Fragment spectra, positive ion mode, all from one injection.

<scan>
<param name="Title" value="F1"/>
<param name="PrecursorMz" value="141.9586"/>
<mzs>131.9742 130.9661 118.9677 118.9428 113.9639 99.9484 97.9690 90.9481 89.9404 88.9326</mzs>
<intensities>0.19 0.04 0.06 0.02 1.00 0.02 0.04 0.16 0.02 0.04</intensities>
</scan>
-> Reads as inorganic or metal-containing ion. Retention 6.2 min.

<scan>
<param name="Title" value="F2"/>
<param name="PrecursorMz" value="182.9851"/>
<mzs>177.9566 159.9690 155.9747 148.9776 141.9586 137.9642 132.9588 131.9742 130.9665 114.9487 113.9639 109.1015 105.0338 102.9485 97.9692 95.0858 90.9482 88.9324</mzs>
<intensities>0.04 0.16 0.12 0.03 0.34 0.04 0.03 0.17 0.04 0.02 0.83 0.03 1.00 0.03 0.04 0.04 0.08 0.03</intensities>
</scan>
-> Reads as inorganic or metal-containing ion. Retention 6.2 min.

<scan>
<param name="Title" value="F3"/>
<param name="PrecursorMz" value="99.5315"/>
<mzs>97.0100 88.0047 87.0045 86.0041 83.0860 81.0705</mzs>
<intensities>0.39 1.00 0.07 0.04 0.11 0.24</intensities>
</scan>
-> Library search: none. No formula scored well. Retention 6.0 min.

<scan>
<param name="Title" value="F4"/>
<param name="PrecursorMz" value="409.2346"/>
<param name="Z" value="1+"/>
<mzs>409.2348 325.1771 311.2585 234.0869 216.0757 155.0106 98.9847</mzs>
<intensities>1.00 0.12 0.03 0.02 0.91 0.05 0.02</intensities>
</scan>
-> Ion C24H34NaO4+, likely [M+Na]+ of C24H34O4; structure open. This ion alone may not settle the call. Retention 5.9 min.
Fragment ions: 409.2348 = precursor | 325.1771 = C19H26NaO3+ loss of C5H8O | 216.0757 = C11H13NaO3+•

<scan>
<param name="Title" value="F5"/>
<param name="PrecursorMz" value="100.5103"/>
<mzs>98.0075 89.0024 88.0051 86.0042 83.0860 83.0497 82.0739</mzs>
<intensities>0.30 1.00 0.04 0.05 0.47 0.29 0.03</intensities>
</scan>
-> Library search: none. No formula scored well. Retention 6.2 min.

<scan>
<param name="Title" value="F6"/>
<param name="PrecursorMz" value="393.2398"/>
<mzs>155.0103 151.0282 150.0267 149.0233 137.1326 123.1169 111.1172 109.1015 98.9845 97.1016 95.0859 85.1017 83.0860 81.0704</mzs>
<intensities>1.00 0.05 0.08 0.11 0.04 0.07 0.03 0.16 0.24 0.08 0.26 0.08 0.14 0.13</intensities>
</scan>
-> The ion is C19H38O6P+. Retention 6.1 min.
Fragment ions: 155.0103 = C3H8O5P+ | 149.0233 = C8H5O3+ | 123.1169 = C9H15+ | 109.1015 = C8H13+ | 98.9845 = H4O4P+ | 97.1016 = C7H13+ | 95.0859 = C7H11+ | 85.1017 = C6H13+ | 83.0860 = C6H11+ | 81.0704 = C6H9+

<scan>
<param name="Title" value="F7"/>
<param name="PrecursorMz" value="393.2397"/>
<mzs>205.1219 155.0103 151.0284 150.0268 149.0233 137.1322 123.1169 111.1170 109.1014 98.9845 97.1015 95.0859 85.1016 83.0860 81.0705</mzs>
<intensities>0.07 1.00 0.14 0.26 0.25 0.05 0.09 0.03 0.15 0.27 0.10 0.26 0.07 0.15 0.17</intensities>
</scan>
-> The ion is C19H38O6P+. A better scan would help confirm this. Retention 6.0 min.
Fragment ions: 205.1219 = C13H17O2+ loss of C6H21O4P | 155.0103 = C3H8O5P+ | 149.0233 = C8H5O3+ | 137.1322 = C10H17+ | 123.1169 = C9H15+ | 109.1014 = C8H13+ | 98.9845 = H4O4P+ | 97.1015 = C7H13+ | 95.0859 = C7H11+ | 85.1016 = C6H13+ | 83.0860 = C6H11+ | 81.0705 = C6H9+

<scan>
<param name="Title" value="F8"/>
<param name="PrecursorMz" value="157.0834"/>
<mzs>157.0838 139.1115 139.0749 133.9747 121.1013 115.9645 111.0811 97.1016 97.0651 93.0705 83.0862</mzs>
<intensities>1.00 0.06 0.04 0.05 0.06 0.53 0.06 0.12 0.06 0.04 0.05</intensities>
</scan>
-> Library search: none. No formula scored well. Retention 6.0 min.

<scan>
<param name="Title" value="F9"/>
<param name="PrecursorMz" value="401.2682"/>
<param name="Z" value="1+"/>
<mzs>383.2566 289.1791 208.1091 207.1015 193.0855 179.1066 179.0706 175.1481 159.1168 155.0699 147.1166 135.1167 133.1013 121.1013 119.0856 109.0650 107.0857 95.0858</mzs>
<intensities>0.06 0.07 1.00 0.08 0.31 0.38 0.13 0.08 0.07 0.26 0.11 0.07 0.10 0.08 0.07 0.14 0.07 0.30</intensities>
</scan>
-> [M+H]+ of C25H36O4; best candidate, uncertain: Actinopyrone D, CC=C(C)C(O)C(C)C=C(C)C=CCC(C)C=Cc1oc(OC)c(C)c(=O)c1C. Retention 6.2 min.
Fragment ions: 208.1091 = C12H16O3+• | 207.1015 = C12H15O3+ loss of C13H22O | 193.0855 = C11H13O3+ | 179.1066 = C11H15O2+ | 179.0706 = C10H11O3+ | 175.1481 = C13H19+ | 159.1168 = C12H15+ | 155.0699 = C8H11O3+ | 147.1166 = C11H15+ | 135.1167 = C10H15+ | 133.1013 = C10H13+ | 121.1013 = C9H13+ | 119.0856 = C9H11+ | 109.0650 = C7H9O+ | 107.0857 = C8H11+ | 95.0858 = C7H11+
Structure candidates for C25H36O4 [M+H]+, most likely first: Actinopyrone D, CC=C(C)C(O)C(C)C=C(C)C=CCC(C)C=Cc1oc(OC)c(C)c(=O)c1C, p=0.52 | something else, p=0.48

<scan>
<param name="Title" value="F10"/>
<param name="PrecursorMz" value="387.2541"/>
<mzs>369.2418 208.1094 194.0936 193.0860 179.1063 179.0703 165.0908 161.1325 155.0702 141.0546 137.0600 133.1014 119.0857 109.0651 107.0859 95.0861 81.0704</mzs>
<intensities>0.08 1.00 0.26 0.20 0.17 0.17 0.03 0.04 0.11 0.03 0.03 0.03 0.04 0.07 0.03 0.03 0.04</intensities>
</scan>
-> Ion C24H35O4+, likely [M+H]+ of C24H34O4; structure open. Retention 6.0 min.
Fragment ions: 369.2418 = C24H33O3+ loss of H2O | 208.1094 = C12H16O3+• | 194.0936 = C11H14O3+• | 193.0860 = C11H13O3+ loss of C13H22O | 179.1063 = C11H15O2+ | 179.0703 = C10H11O3+ | 155.0702 = C8H11O3+ | 119.0857 = C9H11+ | 109.0651 = C7H9O+ | 81.0704 = C6H9+
Structure candidates for C24H34O4 [M+H]+, most likely first: Actinopyrone b, CC=C(C)C(O)C(C)C=C(C)C=CCC(C)=CCc1oc(OC)cc(=O)c1C, p=0.28 | CC=C(C)C(O)C(C)C=C(C)C=CCC(C)C=Cc1oc(=O)c(C)c(O)c1C, p=0.14 | something else, p=0.58

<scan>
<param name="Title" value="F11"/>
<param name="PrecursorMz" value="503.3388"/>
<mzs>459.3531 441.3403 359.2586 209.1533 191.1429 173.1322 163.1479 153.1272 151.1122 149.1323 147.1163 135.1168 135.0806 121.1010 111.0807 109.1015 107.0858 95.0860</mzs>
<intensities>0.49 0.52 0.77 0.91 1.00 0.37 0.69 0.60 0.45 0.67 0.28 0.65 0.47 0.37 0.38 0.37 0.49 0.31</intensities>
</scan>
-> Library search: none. No formula scored well. Fragments with one fitting formula: 173.1322 C13H17+, 163.1479 C12H19+, 151.1122 C10H15O+, 149.1323 C11H17+, 135.1168 C10H15+, 135.0806 C9H11O+, 121.1010 C9H13+, 111.0807 C7H11O+, 109.1015 C8H13+, 107.0858 C8H11+, 95.0860 C7H11+. Retention 6.0 min.

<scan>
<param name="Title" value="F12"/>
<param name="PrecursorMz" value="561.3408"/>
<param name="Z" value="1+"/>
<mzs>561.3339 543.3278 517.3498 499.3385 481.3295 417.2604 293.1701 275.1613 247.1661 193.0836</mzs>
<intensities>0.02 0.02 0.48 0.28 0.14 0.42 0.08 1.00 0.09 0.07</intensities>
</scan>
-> Ion C30H50NaO8+, likely [M+Na]+ of C30H50O8; structure open. Retention 6.0 min.
Fragment ions: 517.3498 = C29H50NaO6+ loss of CO2 | 499.3385 = C29H48NaO5+ loss of CH2O3 | 481.3295 = C29H46NaO4+ loss of CH4O4 | 417.2604 = C23H38NaO5+ loss of C7H12O3 | 275.1613 = C15H24NaO3+ | 193.0836 = C9H14NaO3+

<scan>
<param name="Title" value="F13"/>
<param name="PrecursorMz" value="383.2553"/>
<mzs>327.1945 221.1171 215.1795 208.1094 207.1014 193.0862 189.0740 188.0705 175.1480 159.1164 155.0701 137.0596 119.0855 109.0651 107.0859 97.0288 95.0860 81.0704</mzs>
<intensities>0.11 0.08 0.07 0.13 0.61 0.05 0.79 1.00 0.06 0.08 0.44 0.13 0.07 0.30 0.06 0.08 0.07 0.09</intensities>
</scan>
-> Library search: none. No formula scored well. Precursor loses C4H8 to 327.1945. Fragments with one fitting formula: 119.0855 C9H11+, 109.0651 C7H9O+, 107.0859 C8H11+, 97.0288 C5H5O2+, 95.0860 C7H11+, 81.0704 C6H9+. Retention 6.1 min.

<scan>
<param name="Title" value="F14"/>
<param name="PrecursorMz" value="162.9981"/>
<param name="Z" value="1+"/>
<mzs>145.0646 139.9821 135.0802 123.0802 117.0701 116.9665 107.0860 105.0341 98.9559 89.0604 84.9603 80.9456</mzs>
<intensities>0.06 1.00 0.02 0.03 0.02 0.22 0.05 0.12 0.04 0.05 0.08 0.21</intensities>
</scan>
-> Reads as inorganic or metal-containing ion. A better scan would help confirm this. Retention 5.9 min.

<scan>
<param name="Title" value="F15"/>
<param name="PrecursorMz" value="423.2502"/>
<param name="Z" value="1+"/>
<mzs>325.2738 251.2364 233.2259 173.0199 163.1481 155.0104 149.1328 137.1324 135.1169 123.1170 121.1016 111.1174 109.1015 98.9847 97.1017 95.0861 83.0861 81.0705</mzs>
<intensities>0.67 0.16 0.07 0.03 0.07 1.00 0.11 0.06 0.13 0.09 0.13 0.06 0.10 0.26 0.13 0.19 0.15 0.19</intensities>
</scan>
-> A weak lead: LPA 17:1, C20H39O7P, [M+H]+. Retention 6.0 min.
Fragment ions: 325.2738 = C20H37O3+ loss of H3PO4 | 251.2364 = C17H31O+ loss of C3H9O6P | 233.2259 = C17H29+ loss of C3H11O7P | 163.1481 = C12H19+ | 155.0104 = C3H8O5P+ | 149.1328 = C11H17+ | 137.1324 = C10H17+ | 135.1169 = C10H15+ | 123.1170 = C9H15+ | 121.1016 = C9H13+ | 111.1174 = C8H15+ | 109.1015 = C8H13+ | 98.9847 = H4O4P+ | 97.1017 = C7H13+ | 95.0861 = C7H11+ | 83.0861 = C6H11+ | 81.0705 = C6H9+

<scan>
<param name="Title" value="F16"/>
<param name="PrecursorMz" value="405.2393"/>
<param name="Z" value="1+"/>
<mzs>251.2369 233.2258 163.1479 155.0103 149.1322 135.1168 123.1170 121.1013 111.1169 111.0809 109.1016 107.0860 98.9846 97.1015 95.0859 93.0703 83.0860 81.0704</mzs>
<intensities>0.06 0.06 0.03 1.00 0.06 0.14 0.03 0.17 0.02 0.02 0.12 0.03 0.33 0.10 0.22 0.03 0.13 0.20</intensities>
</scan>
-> Tentative composition C20H38O6P+. Retention 6.0 min.
Fragment ions: 251.2369 = C17H31O+ loss of C3H7O5P | 155.0103 = C3H8O5P+ | 149.1322 = C11H17+ | 135.1168 = C10H15+ | 121.1013 = C9H13+ | 109.1016 = C8H13+ | 98.9846 = H4O4P+ | 97.1015 = C7H13+ | 95.0859 = C7H11+ | 83.0860 = C6H11+ | 81.0704 = C6H9+

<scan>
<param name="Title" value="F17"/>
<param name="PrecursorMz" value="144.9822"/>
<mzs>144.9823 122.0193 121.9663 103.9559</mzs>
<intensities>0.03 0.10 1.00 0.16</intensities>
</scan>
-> Reads as inorganic or metal-containing ion. Retention 5.9 min.

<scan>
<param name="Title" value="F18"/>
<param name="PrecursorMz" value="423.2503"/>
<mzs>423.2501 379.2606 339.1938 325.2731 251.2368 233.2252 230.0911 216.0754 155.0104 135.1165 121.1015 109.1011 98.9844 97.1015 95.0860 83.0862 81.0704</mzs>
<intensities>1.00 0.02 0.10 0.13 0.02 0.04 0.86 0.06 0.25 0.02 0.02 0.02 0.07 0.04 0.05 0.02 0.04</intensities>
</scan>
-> Ion C20H40O7P+, likely [M+H]+ of C20H39O7P; structure open. Likely class: Glycerophospholipids. A better scan would help confirm this. Retention 6.1 min.
Fragment ions: 423.2501 = precursor | 339.1938 = C15H32O6P+ loss of C5H8O | 325.2731 = C20H37O3+ loss of H3PO4 | 155.0104 = C3H8O5P+ | 98.9844 = H4O4P+ | 97.1015 = C7H13+ | 95.0860 = C7H11+ | 81.0704 = C6H9+

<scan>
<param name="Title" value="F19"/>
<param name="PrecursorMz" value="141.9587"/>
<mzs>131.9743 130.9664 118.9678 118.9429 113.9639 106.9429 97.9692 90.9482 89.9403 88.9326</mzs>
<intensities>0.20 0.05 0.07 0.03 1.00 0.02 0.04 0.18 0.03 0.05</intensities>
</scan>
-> Reads as inorganic or metal-containing ion. Retention 6.1 min.

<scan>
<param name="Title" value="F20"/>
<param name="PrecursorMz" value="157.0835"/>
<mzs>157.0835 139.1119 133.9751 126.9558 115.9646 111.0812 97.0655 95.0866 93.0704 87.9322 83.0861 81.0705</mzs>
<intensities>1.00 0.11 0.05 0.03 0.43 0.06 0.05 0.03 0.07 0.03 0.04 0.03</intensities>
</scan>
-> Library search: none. No formula scored well. Retention 5.9 min.

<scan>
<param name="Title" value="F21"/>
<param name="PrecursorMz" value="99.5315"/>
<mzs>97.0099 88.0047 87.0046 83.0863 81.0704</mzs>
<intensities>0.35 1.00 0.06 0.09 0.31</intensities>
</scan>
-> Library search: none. No formula scored well. Retention 6.1 min.

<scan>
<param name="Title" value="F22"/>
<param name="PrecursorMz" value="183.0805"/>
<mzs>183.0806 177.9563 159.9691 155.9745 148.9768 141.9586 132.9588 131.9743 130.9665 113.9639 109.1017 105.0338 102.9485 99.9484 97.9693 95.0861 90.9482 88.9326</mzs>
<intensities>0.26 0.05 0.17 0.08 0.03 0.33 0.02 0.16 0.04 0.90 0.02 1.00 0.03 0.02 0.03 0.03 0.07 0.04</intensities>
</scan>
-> Likely Benzophenone, O=C(c1ccccc1)c1ccccc1 (C13H10O, [M+H]+). Much of the strong signal is not assigned to this ion. Retention 6.0 min.

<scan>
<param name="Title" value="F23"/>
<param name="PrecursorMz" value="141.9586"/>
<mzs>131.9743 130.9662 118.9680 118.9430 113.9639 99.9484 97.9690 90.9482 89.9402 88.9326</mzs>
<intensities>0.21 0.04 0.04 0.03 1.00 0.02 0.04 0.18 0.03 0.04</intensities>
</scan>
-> Reads as inorganic or metal-containing ion. Retention 6.0 min.

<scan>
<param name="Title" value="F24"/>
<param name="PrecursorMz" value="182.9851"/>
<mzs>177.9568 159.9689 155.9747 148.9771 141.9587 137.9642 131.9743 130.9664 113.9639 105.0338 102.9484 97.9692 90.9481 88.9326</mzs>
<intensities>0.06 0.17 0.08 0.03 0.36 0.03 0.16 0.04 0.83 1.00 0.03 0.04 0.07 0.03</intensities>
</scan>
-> Reads as inorganic or metal-containing ion. Retention 6.0 min.

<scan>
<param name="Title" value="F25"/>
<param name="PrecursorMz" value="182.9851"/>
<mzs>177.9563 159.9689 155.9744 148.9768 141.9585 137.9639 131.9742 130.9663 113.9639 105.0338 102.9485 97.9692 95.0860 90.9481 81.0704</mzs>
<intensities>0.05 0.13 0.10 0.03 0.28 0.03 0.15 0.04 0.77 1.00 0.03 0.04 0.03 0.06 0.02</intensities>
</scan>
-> Reads as inorganic or metal-containing ion. Retention 6.1 min.

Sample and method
Source: Streptomyces albus
MS platform: Q Exactive
Preparation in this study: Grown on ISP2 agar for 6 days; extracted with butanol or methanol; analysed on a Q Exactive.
Strain: ATCC 21838
Time: 6 days
Medium: ISP2 agar
Dataset: Streptomyces albus ATCC 21838
